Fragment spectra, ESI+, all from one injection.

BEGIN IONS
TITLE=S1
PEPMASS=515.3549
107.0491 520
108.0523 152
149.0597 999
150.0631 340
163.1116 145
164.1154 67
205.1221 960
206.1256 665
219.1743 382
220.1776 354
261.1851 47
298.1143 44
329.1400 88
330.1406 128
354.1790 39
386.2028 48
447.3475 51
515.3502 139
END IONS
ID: C31H48NO5+; most likely C31H44O5 as [M+NH4]+. No structure assigned. What was isolated is the M+1 isotope of that ion. Eluted at 404 s.

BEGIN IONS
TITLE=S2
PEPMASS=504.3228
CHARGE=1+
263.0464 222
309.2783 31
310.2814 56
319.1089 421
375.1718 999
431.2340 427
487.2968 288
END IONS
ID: [M+NH4]+ of C29H43O4P; best candidate, uncertain: CC(C)(C)c1cc2c(c(C(C)(C)C)c1)OP(=O)(O)Oc1c(cc(C(C)(C)C)cc1C(C)(C)C)C2. Eluted at 406 s.
Assigned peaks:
263.0464: C13H12O4P+
319.1089: C17H20O4P+ (loss of C12H27N)
375.1718: C21H28O4P+ (loss of C8H19N)
431.2340: C25H36O4P+ (loss of C4H11N)
487.2968: C29H44O4P+ (loss of NH3)
Possible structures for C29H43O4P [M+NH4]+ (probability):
CC(C)(C)c1cc2c(c(C(C)(C)C)c1)OP(=O)(O)Oc1c(cc(C(C)(C)C)cc1C(C)(C)C)C2 (63%)
other (37%)

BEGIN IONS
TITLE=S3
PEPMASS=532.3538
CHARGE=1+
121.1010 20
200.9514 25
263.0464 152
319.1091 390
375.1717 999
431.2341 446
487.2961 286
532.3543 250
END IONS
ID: Ion formula probably C31H48NO6+. What was isolated is the M+2 isotope of that ion. Eluted at 410 s.

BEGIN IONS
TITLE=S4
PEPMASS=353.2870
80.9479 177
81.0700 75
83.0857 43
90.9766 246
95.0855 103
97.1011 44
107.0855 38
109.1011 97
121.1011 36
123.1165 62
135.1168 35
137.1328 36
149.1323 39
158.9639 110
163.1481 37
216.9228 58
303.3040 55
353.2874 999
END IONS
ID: By mass alone: 163.1481 C12H19+, 149.1323 C11H17+, 137.1328 C10H17+, 135.1168 C10H15+, 123.1165 C9H15+, 121.1011 C9H13+, 109.1011 C8H13+, 107.0855 C8H11+, 97.1011 C7H13+, 95.0855 C7H11+, 83.0857 C6H11+, 81.0700 C6H9+. Eluted at 411 s.

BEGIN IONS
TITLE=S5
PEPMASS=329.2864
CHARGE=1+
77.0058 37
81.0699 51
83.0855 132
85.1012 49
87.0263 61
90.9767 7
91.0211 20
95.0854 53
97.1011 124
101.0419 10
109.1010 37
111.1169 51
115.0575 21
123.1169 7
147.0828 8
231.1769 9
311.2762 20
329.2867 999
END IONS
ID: C20H41OS+; most likely C20H40OS as [M+H]+. No structure assigned. Eluted at 418 s.
Assigned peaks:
77.0058: C2H5OS+
81.0699: C6H9+
83.0855: C6H11+
85.1012: C6H13+
87.0263: C4H7S+
91.0211: C3H7OS+
95.0854: C7H11+
97.1011: C7H13+
101.0419: C5H9S+
109.1010: C8H13+
111.1169: C8H15+
115.0575: C6H11S+
123.1169: C9H15+
147.0828: C7H15OS+ (loss of C13H26)
231.1769: C13H27OS+ (loss of C7H14)
311.2762: C20H39S+ (loss of H2O)
329.2867: C20H41OS+ precursor

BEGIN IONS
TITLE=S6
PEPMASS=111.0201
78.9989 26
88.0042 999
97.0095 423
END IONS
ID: Ion formula probably C2H8O3P+. A better scan would help confirm this. Much of the strong signal is not assigned to this ion. Eluted at 585 s.

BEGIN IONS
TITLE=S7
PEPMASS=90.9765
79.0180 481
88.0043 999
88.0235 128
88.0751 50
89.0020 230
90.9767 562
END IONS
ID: Not annotated. Eluted at 586 s.

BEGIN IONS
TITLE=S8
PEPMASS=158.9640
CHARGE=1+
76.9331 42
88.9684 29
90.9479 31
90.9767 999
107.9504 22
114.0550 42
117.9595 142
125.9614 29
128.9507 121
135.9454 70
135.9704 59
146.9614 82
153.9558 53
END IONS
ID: Likely inorganic or metal-containing ion. Eluted at 589 s.

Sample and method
Species: Homo sapiens
Instrument: Q Exactive
Extract: methanol-water (1:1)
Material: tooth powder
Clinical group: no disease reported
Method: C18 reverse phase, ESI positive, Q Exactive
Dataset: phase2 1000 teeth
Accession: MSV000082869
